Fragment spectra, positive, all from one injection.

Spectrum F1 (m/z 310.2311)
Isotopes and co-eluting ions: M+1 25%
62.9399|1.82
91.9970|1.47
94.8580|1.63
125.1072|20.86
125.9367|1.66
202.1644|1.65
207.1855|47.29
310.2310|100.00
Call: [M+H]+ of C17H31N3S; best candidate, uncertain: N,N'-dicyclohexylthiomorpholine-4-carboximidamide, C1CCC(N=C(NC2CCCCC2)N2CCSCC2)CC1. This scan alone may not settle the call. Retention 10.8 min. Energy setting: 21.
Peak formulas, by exact mass: 125.1072: C7H13N2+ | 207.1855: C13H23N2+ | 310.2310: precursor
Ranked candidates for C17H31N3S [M+H]+: N,N'-dicyclohexylthiomorpholine-4-carboximidamide, C1CCC(N=C(NC2CCCCC2)N2CCSCC2)CC1 (52%) | other (48%)

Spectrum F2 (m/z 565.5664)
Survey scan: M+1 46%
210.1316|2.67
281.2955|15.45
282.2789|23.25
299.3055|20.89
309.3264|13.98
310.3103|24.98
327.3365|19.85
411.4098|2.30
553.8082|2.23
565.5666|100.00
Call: Likely N-[2-(hexadecanoylamino)ethyl]octadecanamide, CCCCCCCCCCCCCCCCCC(=O)NCCNC(=O)CCCCCCCCCCCCCCC or a close isomer (C36H72N2O2, [M+H]+). Retention 10.8 min. Energy setting: 21.
Peak formulas, by exact mass: 281.2955: C18H37N2+ | 282.2789: C18H36NO+ | 299.3055: C18H39N2O+ | 309.3264: C20H41N2+ | 310.3103: C20H40NO+ | 327.3365: C20H43N2O+ | 565.5666: precursor
Ranked candidates for C36H72N2O2 [M+H]+: N-[2-(hexadecanoylamino)ethyl]octadecanamide, CCCCCCCCCCCCCCCCCC(=O)NCCNC(=O)CCCCCCCCCCCCCCC (72%) | other (28%)

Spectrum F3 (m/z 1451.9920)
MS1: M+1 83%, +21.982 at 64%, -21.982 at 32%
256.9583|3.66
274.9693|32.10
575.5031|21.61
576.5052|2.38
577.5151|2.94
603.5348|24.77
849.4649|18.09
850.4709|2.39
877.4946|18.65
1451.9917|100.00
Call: C79H146NaO17P2+; most likely C79H146O17P2 as [M+Na]+. No structure assigned. Retention 10.7 min. Energy setting: 21.

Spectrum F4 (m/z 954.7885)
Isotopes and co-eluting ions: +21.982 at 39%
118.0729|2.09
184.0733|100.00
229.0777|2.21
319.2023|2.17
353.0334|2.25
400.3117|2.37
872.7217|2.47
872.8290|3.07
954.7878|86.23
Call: Tentative composition C56H109NO8P+. Likely class: Glycerophospholipids. Retention 10.8 min. Energy setting: 21.
Peak formulas, by exact mass: 184.0733: C5H15NO4P+ | 954.7878: precursor

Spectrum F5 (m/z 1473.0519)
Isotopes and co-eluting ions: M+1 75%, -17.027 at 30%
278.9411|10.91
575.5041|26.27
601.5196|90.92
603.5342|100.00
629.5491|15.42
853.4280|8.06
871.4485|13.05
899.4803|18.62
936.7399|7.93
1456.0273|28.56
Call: Tentative composition C81H152NO17P2+. Some main peaks are unassigned, so the spectrum may be mixed. Retention 10.7 min. Energy setting: 21.

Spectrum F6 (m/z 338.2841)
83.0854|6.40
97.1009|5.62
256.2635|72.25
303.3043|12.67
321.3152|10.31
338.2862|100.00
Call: Not annotated. Retention 10.7 min. Energy setting: 21.

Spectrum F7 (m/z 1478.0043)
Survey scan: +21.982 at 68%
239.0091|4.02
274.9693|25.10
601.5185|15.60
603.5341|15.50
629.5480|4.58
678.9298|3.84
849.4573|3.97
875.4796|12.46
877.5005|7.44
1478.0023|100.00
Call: Tentative composition C81H148NaO17P2+. Retention 10.8 min. Energy setting: 21.

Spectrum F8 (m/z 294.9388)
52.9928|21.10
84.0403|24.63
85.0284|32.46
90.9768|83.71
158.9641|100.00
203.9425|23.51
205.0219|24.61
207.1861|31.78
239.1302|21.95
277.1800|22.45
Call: Reads as salt cluster ion (C4O4F6Na3+). This scan alone may not settle the call. Retention 10.7 min. Energy setting: 21.

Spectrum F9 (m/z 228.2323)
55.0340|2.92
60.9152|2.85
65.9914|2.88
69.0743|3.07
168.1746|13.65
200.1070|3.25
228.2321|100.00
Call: C14H30NO+; most likely C14H29NO as [M+H]+. No structure assigned. Retention 10.7 min. Energy setting: 21.

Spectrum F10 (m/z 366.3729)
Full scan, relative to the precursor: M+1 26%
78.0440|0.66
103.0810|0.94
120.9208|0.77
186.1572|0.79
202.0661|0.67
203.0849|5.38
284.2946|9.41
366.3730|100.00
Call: Tentative composition C24H48NO+. Retention 10.7 min. Energy setting: 21.
Peak formulas, by exact mass: 284.2946: C18H38NO+ | 366.3730: precursor
Ranked candidates for C24H47NO [M+H]+: N-cyclohexyloctadecanamide, CCCCCCCCCCCCCCCCCC(=O)NC1CCCCC1 (12%) | other (88%)

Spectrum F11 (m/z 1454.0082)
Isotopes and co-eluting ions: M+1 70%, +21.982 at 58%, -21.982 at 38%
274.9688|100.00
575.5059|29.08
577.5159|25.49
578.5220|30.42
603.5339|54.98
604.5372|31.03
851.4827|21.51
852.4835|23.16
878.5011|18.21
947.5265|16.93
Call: Tentative composition C79H148NaO17P2+. This ion alone may not settle the call. Some main peaks are unassigned, so the spectrum may be mixed. Retention 10.9 min. Energy setting: 21.

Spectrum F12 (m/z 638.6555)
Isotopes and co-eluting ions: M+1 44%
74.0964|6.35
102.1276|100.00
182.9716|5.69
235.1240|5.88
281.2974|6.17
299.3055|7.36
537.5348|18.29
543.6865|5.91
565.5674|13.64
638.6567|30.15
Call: Ranked ion formulas (unconfirmed): C40H84N3O2+, score 0.28. Retention 10.7 min. Energy setting: 21.

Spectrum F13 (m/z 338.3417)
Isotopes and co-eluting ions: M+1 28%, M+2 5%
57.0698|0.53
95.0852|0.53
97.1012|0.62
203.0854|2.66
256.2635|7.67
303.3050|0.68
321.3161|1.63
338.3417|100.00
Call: A weak lead: FA 22:1 amide, C22H43NO, [M+H]+. Retention 10.7 min. Energy setting: 21.
Peak formulas, by exact mass: 57.0698: C4H9+ | 95.0852: C7H11+ | 97.1012: C7H13+ | 256.2635: C16H34NO+ | 303.3050: C22H39+ | 338.3417: precursor

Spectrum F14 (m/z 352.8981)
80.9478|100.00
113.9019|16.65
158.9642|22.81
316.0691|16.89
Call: Reads as inorganic or metal-containing ion. Retention 10.7 min. Energy setting: 21.

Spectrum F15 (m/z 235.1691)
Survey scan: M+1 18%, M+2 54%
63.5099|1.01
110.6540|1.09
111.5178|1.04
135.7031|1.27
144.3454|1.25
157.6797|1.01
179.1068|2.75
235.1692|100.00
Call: Composition C15H23O2+; not identified further. This scan alone may not settle the call. Retention 10.7 min. Energy setting: 21.

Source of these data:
Organism: Homo sapiens; human cytomegalovirus
MS platform: Thermo Orbitrap Exploris 240
Study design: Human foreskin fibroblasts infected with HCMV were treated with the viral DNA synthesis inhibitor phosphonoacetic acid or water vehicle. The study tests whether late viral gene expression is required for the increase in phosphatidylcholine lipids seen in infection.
Material: cultured primary fibroblast cells
Strain: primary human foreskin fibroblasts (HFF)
Time: 72 hours post infection
Method: positive mode, reversed phase C18
Dose: 100 ug/mL
Treatment: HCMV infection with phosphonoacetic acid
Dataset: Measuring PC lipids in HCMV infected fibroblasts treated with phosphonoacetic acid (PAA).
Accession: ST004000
